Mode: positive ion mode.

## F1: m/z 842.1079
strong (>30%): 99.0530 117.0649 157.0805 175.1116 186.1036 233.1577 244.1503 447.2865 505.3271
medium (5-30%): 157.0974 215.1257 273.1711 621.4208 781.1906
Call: Fragments with one fitting formula: 157.0974 C7H13N2O2+. tR 7.2 min.

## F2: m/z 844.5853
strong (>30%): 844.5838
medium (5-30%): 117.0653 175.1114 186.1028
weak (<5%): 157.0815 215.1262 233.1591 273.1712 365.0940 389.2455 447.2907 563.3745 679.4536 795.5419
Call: Fragments with one fitting formula: 117.0653 C4H9N2O2+. tR 7.2 min.

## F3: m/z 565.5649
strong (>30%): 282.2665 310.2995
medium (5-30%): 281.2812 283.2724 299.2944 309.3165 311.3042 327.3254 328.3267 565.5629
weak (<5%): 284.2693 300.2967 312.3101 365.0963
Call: Tentative formulas, best first: C36H73N2O2+ (66% of fragment height). tR 7.3 min.

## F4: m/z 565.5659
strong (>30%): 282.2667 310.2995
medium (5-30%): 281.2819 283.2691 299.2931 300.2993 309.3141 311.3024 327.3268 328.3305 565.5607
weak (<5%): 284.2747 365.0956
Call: Tentative formulas, best first: C36H73N2O2+ (55% of fragment height). tR 7.3 min.

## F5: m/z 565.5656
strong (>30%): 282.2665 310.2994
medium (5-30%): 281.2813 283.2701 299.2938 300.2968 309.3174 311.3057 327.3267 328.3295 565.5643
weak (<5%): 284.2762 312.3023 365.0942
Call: Tentative formulas, best first: C36H73N2O2+ (58% of fragment height). tR 7.3 min.

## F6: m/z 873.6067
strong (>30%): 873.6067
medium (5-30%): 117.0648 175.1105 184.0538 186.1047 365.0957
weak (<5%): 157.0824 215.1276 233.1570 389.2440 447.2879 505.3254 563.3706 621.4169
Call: Unassigned. tR 7.4 min.

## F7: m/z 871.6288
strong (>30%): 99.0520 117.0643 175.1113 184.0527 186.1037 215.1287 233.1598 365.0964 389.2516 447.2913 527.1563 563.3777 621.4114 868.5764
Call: No confident match or formula. tR 7.4 min.

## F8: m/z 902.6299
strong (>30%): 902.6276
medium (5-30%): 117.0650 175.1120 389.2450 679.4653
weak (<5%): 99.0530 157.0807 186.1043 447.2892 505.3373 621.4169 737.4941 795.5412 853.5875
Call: Fragments with one fitting formula: 117.0650 C4H9N2O2+. tR 7.6 min.

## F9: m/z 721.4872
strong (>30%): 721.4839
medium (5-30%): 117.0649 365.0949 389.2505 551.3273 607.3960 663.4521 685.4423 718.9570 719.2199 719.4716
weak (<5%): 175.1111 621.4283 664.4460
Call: No annotation. tR 7.7 min.

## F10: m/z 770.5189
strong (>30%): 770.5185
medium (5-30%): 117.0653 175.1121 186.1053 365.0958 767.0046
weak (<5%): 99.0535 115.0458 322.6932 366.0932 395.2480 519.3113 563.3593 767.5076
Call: Fragments with one fitting formula: 117.0653 C4H9N2O2+. tR 7.7 min.

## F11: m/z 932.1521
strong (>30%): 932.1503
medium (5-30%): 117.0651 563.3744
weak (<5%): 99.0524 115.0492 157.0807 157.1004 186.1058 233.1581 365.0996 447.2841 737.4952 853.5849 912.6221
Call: Fragments with one fitting formula: 157.1004 C12H13+, 117.0651 C4H9N2O2+. tR 7.8 min.

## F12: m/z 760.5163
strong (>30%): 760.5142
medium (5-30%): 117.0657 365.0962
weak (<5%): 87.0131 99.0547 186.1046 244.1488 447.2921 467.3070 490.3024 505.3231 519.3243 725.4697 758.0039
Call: Fragments with one fitting formula: 117.0657 C4H9N2O2+, 99.0547 C4H7N2O+. tR 8.1 min.

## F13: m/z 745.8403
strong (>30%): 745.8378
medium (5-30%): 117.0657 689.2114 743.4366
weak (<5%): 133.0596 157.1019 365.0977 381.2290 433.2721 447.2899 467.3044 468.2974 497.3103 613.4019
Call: Fragments with one fitting formula: 157.1019 C12H13+, 117.0657 C4H9N2O2+. tR 8.2 min.

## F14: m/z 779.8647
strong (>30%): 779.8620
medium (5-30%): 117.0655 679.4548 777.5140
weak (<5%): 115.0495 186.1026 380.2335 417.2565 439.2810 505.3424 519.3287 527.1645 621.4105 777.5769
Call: Fragments with one fitting formula: 117.0655 C4H9N2O2+, 115.0495 C4H7N2O2+. tR 8.3 min.

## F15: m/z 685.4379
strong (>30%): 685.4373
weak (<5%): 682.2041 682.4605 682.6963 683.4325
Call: Ion formula probably C42H63NaO4P+. Another ion of the same compound would help confirm this. tR 8.3 min.

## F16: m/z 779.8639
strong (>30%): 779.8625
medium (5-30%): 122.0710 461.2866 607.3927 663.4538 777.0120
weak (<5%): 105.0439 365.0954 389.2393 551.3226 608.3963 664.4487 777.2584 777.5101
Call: Fragments with one fitting formula: 122.0710 C6H8N3+, 105.0439 C6H5N2+. tR 8.4 min.

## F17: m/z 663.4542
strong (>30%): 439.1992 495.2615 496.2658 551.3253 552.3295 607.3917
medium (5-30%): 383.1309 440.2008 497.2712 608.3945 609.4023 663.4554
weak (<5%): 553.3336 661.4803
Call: The ion is C42H64O4P+. A better scan would help confirm this. tR 8.4 min.

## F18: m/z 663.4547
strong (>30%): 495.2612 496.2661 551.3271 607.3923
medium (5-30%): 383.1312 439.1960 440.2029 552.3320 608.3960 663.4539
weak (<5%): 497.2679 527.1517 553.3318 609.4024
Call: The ion is C42H64O4P+. A better scan would help confirm this. tR 8.4 min.

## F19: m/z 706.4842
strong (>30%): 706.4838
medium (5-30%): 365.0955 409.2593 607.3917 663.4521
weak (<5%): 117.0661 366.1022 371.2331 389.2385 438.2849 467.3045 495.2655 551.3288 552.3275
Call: Fragments with one fitting formula: 117.0661 C4H9N2O2+. tR 8.7 min.

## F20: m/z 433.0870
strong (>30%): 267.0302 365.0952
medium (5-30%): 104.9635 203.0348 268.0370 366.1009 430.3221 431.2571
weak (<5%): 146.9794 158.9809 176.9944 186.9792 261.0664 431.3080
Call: Tentative formulas, best first: C18H22N2NaO5S2+ (82% of fragment height). tR 9.0 min.

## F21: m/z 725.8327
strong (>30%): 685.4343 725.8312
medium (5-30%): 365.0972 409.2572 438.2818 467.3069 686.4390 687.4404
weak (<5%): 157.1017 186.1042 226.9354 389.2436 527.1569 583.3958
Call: Fragments with one fitting formula: 157.1017 C12H13+. tR 9.0 min.

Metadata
Organism: Amycolatopsis sp. AA4
MS platform: impact HD
Preparation in this study: Culture on ISP2 agar 4 days, extracted with 50% MeOH/water, freeze-dried and resuspended; UltiMate 3000 UPLC, Kinetex 1.7 um C18 column, Bruker Maxis Impact Q-TOF, ESI positive.
Study design: Amycolatopsis sp. AA4 was grown on ISP2 agar and extracted to profile its metabolites by LC-MS/MS. Culture extracts are run alongside uninoculated medium controls, analysis blanks and pooled QC samples.
Extract: 50% methanol in water
Strain: AA4
Time: 4 days
Method: C18 reversed phase, positive ESI, Q-TOF (impact HD)
Genome: CP024894
Medium: ISP2 agar
Study: Amycolatopsis sp AA4 - small dataset
